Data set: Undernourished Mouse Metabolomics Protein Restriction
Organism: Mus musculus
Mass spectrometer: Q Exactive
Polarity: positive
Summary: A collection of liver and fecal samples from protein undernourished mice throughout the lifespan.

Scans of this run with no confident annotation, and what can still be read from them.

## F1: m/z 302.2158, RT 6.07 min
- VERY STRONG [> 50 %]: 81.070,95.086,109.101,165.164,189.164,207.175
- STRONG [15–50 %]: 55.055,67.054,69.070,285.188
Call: Tentative composition C16H32NO2S+. (p = 0.81).
Peaks: 55.055: C4H7+ | 67.054: C5H7+ | 69.070: C5H9+ | 81.070: C6H9+ | 95.086: C7H11+ | 109.101: C8H13+ | 165.164: C12H21+ | 189.164: C14H21+ | 207.175: C14H23O+ loss of C2H9NOS | 285.188: C16H29O2S+ loss of NH3

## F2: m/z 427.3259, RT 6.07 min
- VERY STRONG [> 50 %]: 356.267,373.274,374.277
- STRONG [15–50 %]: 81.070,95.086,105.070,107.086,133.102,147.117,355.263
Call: Ion formula C24H44NO5+; adduct and structure open. Class: Steroids and steroid derivatives. The selected precursor is its M+1 isotope peak. (p = 0.98)

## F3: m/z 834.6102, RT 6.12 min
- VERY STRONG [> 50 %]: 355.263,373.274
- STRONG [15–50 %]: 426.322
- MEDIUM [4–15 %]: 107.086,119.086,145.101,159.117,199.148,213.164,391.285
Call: Tentatively cholic acid, CC(CCC(=O)O)C1CCC2C3C(O)CC4CC(O)CCC4(C)C3CC(O)C12C (C24H40O5, [2M+NH4]+). Class: Steroids and steroid derivatives. This ion alone may not settle the call. (p = 0.53).
Peaks: 107.086: C8H11+ | 119.086: C9H11+ | 145.101: C11H13+ | 159.117: C12H15+ | 199.148: C15H19+ | 213.164: C16H21+ | 355.263: C24H35O2+ | 373.274: C24H37O3+ | 391.285: C24H39O4+ | 426.322: C24H44NO5+

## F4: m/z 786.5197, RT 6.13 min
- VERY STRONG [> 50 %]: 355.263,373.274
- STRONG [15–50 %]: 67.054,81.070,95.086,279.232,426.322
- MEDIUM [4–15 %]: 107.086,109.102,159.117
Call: Low-mass fragments fit 159.117 C12H15+, 109.102 C8H13+, 107.086 C8H11+, 95.086 C7H11+, 81.070 C6H9+, 67.054 C5H7+.

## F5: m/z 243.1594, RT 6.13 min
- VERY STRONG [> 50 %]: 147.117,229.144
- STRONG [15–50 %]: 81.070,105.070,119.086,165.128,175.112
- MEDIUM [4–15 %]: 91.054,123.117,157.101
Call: Tentatively the lipid FA 12:2;O2 methyl ester (C13H22O4, [M+H]+). (p = 0.54).
Peaks: 81.070: C6H9+ | 91.054: C7H7+ | 105.070: C8H9+ | 119.086: C9H11+ | 123.117: C9H15+ | 147.117: C11H15+ loss of C2H8O4 | 157.101: C12H13+ loss of CH10O4 | 165.128: C11H17O+ loss of C2H6O3 | 175.112: C12H15O+ loss of CH8O3 | 229.144: C12H21O4+ loss of CH2

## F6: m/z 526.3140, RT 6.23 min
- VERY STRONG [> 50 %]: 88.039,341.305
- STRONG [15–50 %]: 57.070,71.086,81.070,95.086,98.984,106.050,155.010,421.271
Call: Tentatively the lipid LPS 18:0 (C24H48NO9P, [M+H]+). (p = 0.69).
Peaks: 57.070: C4H9+ | 71.086: C5H11+ | 81.070: C6H9+ | 88.039: C3H6NO2+ | 95.086: C7H11+ | 98.984: H4O4P+ | 106.050: C3H8NO3+ | 155.010: C3H8O5P+ | 341.305: C21H41O3+ | 421.271: C21H42O6P+

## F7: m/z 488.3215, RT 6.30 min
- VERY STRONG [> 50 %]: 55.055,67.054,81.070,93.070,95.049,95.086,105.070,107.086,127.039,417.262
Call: Low-mass fragments fit 127.039 C6H7O3+, 107.086 C8H11+, 105.070 C8H9+, 95.086 C7H11+, 95.049 C6H7O+, 93.070 C7H9+, 81.070 C6H9+, 67.054 C5H7+, 55.055 C4H7+. Tentative formulas, best first: C25H46NO8+ (score 0.37, explains 91%). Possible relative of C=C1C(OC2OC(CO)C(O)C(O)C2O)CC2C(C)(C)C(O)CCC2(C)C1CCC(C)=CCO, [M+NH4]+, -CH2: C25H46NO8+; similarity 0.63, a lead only.

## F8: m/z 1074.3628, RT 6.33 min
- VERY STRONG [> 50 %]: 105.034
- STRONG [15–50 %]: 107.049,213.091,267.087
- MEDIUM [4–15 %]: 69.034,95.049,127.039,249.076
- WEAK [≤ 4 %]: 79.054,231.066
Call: Low-mass fragments fit 127.039 C6H7O3+, 107.049 C7H7O+, 95.049 C6H7O+, 69.034 C4H5O+.

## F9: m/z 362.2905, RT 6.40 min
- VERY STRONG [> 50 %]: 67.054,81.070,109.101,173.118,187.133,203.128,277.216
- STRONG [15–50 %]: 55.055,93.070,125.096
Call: Ion C19H40NO5+, likely [M+NH4]+ of C19H36O5; structure open. Class: Fatty Acyls. (p = 0.99).
Peaks: 55.055: C4H7+ | 67.054: C5H7+ | 81.070: C6H9+ | 93.070: C7H9+ | 109.101: C8H13+ | 125.096: C8H13O+ | 173.118: C9H17O3+ | 187.133: C10H19O3+ | 203.128: C10H19O4+ | 277.216: C18H29O2+ loss of CH11NO3

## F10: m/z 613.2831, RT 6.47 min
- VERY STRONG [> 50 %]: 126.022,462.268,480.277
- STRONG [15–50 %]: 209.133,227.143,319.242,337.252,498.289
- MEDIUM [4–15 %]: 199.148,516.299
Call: Ion formula C26H49N2O10S2+; adduct and structure open. Class: Steroids and steroid derivatives. (p = 0.97).
Peaks: 126.022: C2H8NO3S+ | 199.148: C15H19+ | 227.143: C16H19O+ | 516.299: C26H46NO7S+ loss of H3NO3S

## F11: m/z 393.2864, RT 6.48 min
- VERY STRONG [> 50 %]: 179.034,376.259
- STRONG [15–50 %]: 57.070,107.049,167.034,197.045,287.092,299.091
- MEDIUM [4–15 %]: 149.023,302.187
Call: [M+NH4]+ of C21H33N3O3, probably CC(C)(C)C(=O)Nc1cc(NC(=O)C(C)(C)C)cc(NC(=O)C(C)(C)C)c1.

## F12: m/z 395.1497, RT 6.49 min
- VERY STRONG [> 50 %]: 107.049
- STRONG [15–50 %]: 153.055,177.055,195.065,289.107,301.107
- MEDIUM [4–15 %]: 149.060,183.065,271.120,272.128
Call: Tentatively COc1cc(O)c(Cc2ccccc2O)c(O)c1C(=O)CCc1ccc(O)cc1 (C23H22O6, [M+H]+). Class: Diarylheptanoids. (p = 0.60).
Possible structures for C23H22O6 [M+H]+ (probability): 0.60 COc1cc(O)c(Cc2ccccc2O)c(O)c1C(=O)CCc1ccc(O)cc1 | 0.40 none of these
Peaks: 107.049: C7H7O+ | 149.060: C9H9O2+ | 153.055: C8H9O3+ | 177.055: C10H9O3+ | 183.065: C9H11O4+ | 195.065: C10H11O4+ | 289.107: C16H17O5+ | 301.107: C17H17O5+ loss of C6H6O

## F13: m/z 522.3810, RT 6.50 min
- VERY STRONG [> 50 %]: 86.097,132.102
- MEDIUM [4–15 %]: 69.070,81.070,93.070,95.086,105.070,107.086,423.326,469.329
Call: Tentative composition C30H52NO6+. A better scan would help confirm this. (p = 0.89).
Peaks: 69.070: C5H9+ | 81.070: C6H9+ | 93.070: C7H9+ | 95.086: C7H11+ | 105.070: C8H9+ | 107.086: C8H11+ | 423.326: C29H43O2+ loss of CH9NO4

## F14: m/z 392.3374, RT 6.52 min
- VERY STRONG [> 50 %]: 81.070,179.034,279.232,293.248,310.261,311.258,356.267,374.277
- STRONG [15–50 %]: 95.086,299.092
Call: Low-mass fragments fit 95.086 C7H11+, 81.070 C6H9+.

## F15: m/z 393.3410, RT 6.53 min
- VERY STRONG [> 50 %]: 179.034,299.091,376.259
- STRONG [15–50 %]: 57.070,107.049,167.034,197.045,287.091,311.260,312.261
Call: Low-mass fragments fit 107.049 C7H7O+, 57.070 C4H9+.

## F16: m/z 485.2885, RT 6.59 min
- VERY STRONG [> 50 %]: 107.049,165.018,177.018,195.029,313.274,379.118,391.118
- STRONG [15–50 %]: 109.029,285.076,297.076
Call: Ion formula C22H46O9P+; adduct and structure open. (p = 0.94).
Peaks: 107.049: C7H7O+ | 109.029: C6H5O2+ | 165.018: C8H5O4+ | 177.018: C9H5O4+ | 195.029: C9H7O5+ | 313.274: C19H37O3+

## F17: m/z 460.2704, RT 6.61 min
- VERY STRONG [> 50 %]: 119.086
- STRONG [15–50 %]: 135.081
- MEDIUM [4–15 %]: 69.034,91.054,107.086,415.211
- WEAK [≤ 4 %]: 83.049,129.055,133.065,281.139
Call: Tentative composition C26H38NO6+. A better scan would help confirm this. (p = 0.71).
Peaks: 69.034: C4H5O+ | 91.054: C7H7+ | 107.086: C8H11+ | 119.086: C9H11+ | 135.081: C9H11O+ | 415.211: C24H31O6+ loss of C2H7N

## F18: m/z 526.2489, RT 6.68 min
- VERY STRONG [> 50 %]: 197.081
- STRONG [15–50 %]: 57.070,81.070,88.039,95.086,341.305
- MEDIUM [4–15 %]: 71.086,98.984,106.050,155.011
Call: Tentative composition C26H40NO8S+. (p = 0.59).
Possible structures for C26H39NO8S [M+H]+ (probability): 0.20 COc1c(O)c(C)c(CC=C(C)CCC=C(C)CCC=C(C)C(=O)NCCS(=O)(=O)O)c(O)c1OC (in silico) | 0.80 none of these
Peaks: 57.070: C4H9+ | 71.086: C5H11+ | 81.070: C6H9+ | 88.039: C3H6NO2+ | 95.086: C7H11+ | 106.050: C3H8NO3+ | 197.081: C10H13O4+

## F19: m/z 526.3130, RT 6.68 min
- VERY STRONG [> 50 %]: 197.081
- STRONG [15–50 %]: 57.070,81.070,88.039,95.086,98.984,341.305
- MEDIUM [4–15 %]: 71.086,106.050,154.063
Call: Tentatively the lipid LPS 18:0 (C24H48NO9P, [M+H]+). A better scan would help confirm this. (p = 0.62).
Peaks: 57.070: C4H9+ | 71.086: C5H11+ | 81.070: C6H9+ | 88.039: C3H6NO2+ | 95.086: C7H11+ | 98.984: H4O4P+ | 106.050: C3H8NO3+ | 154.063: C4H13NO3P+ | 197.081: C10H13O4+ | 341.305: C21H41O3+

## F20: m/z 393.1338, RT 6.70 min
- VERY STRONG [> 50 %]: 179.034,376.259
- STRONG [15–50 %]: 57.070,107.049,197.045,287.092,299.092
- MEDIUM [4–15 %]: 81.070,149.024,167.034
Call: Ion C23H21O6+, likely [M+H]+ of C23H20O6; structure open. Class: Diarylheptanoids. (p = 0.97).
Possible structures for C23H20O6 [M+H]+ (probability): 0.18 COc1cc(O)c(Cc2ccccc2O)c(O)c1C(=O)C=Cc1ccc(O)cc1 | 0.08 Methylphelligrin B, COc1cc(O)c2c(c1Cc1ccccc1O)OC(c1ccc(O)cc1)CC2=O | 0.04 COc1cc(O)c(Cc2ccccc2O)c2c1C(=O)CC(c1ccc(O)cc1)O2 (in silico) | 0.70 none of these
Peaks: 57.070: C4H9+ | 81.070: C6H9+ | 107.049: C7H7O+ | 149.024: C8H5O3+ | 167.034: C8H7O4+ | 179.034: C9H7O4+ | 197.045: C9H9O5+ | 287.092: C16H15O5+ | 299.092: C17H15O5+ loss of C6H6O

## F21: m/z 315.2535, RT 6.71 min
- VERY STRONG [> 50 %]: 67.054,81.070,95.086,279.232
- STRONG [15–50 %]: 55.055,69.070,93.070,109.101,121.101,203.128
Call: Tentatively the lipid FA 18:1;O2 (C18H34O4, [M+H]+). (p = 0.55).
Peaks: 55.055: C4H7+ | 67.054: C5H7+ | 69.070: C5H9+ | 81.070: C6H9+ | 93.070: C7H9+ | 95.086: C7H11+ | 109.101: C8H13+ | 121.101: C9H13+ | 203.128: C10H19O4+ | 279.232: C18H31O2+ loss of 2 H2O

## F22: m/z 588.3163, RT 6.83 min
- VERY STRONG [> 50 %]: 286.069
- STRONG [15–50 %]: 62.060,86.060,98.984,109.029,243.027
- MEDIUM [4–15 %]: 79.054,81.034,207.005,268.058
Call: Tentative composition C25H51NO12P+. A better scan would help confirm this. (p = 0.69).
Peaks: 62.060: C2H8NO+ | 79.054: C6H7+ | 81.034: C5H5O+ | 86.060: C4H8NO+ | 98.984: H4O4P+ | 109.029: C6H5O2+ | 207.005: C6H8O6P+ | 243.027: C6H12O8P+ | 268.058: C8H15NO7P+ | 286.069: C8H17NO8P+

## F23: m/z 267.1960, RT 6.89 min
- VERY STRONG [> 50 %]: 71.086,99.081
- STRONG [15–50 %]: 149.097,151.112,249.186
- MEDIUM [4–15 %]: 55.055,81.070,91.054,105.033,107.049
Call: Tentatively the lipid FA 16:3;O (C16H26O3, [M+H]+). (p = 0.58).
Peaks: 55.055: C4H7+ | 71.086: C5H11+ | 81.070: C6H9+ | 91.054: C7H7+ | 99.081: C6H11O+ | 105.033: C7H5O+ | 107.049: C7H7O+ | 149.097: C10H13O+ | 151.112: C10H15O+ | 249.186: C16H25O2+ loss of H2O

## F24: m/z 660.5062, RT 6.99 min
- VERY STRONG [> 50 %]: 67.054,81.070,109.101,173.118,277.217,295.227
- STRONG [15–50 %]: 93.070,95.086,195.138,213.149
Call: Tentative formulas, best first: C36H70NO9+ (score 0.76, explains 100%). If C36H70NO9+: fragment formulas: 295.227 C18H31O3+, 277.217 C18H29O2+, 213.149 C12H21O3+, 195.138 C12H19O2+, 173.118 C9H17O3+, 109.101 C8H13+, 95.086 C7H11+, 93.070 C7H9+, 81.070 C6H9+, 67.054 C5H7+.

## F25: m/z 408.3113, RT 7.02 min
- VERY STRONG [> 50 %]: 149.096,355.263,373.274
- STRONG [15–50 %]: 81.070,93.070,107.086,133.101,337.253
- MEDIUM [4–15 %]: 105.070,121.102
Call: Tentatively 7alpha-hydroxy-3-oxo-5beta-cholan-24-oate, CC(CCC(=O)O)C1CCC2C3C(O)CC4CC(=O)CCC4(C)C3CCC12C or a related isomer (C24H38O4, [M+NH4]+). Class: Steroids and steroid derivatives. (p = 0.66).
Possible structures for C24H38O4 [M+NH4]+ (probability): 0.21 12alpha-hydroxy-3-oxo-5beta-cholan-24-oate, CC(CCC(=O)O)C1CCC2C3CCC4CC(=O)CCC4(C)C3CC(O)C12C | 0.20 7alpha-hydroxy-3-oxo-5beta-cholan-24-oate, CC(CCC(=O)O)C1CCC2C3C(O)CC4CC(=O)CCC4(C)C3CCC12C | 0.05 6beta-Hydroxy-3-oxo-5beta-cholan-24-oic Acid, CC(CCC(=O)O)C1CCC2C3CC(O)C4CC(=O)CCC4(C)C3CCC12C | 0.54 none of these
Peaks: 81.070: C6H9+ | 93.070: C7H9+ | 105.070: C8H9+ | 107.086: C8H11+ | 121.102: C9H13+ | 133.101: C10H13+ | 149.096: C10H13O+ | 337.253: C24H33O+ loss of H9NO3 | 355.263: C24H35O2+ loss of 2 H2O + NH3 | 373.274: C24H37O3+ loss of H2O + NH3

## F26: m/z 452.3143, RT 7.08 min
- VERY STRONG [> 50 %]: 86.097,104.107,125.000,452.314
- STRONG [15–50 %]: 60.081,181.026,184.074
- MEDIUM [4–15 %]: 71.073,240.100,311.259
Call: Ion C22H47NO6P+, likely [M+H]+ of C22H46NO6P; structure open. Class: Glycerophospholipids. (p = 0.98).
Peaks: 60.081: C3H10N+ | 86.097: C5H12N+ | 104.107: C5H14NO+ | 125.000: C2H6O4P+ | 181.026: C5H10O5P+ | 184.074: C5H15NO4P+ | 240.100: C8H19NO5P+ | 311.259: C19H35O3+ | 452.314: C22H47NO6P+ (precursor)

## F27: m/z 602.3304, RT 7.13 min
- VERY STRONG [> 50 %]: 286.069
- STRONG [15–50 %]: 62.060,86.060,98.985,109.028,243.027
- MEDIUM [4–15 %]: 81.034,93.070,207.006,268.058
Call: Low-mass fragments fit 109.028 C6H5O2+, 93.070 C7H9+, 86.060 C4H8NO+, 81.034 C5H5O+, 62.060 C2H8NO+. Tentative formulas, best first: C26H53NO12P+ (score 0.24, explains 93%).

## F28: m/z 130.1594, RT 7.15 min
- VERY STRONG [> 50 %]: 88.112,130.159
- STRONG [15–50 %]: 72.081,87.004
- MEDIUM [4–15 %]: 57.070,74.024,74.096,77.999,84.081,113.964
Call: Ion formula C8H20N+; adduct and structure open.

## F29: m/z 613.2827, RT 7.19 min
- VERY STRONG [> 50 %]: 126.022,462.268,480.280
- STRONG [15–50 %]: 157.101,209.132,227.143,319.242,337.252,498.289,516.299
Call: Ion formula C26H49N2O10S2+; adduct and structure open. Class: Steroids and steroid derivatives. (p = 0.97).
Peaks: 126.022: C2H8NO3S+ | 157.101: C12H13+ | 227.143: C16H19O+ | 480.280: C22H42NO10+ | 516.299: C26H46NO7S+ loss of H3NO3S

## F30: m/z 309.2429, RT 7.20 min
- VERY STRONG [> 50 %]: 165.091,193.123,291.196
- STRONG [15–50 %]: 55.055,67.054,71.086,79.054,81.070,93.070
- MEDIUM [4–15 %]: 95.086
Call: Tentatively the lipid FA 19:3;O (C19H32O3, [M+H]+). (p = 0.55).
Peaks: 55.055: C4H7+ | 67.054: C5H7+ | 71.086: C5H11+ | 79.054: C6H7+ | 81.070: C6H9+ | 93.070: C7H9+ | 95.086: C7H11+ | 165.091: C10H13O2+ | 193.123: C12H17O2+
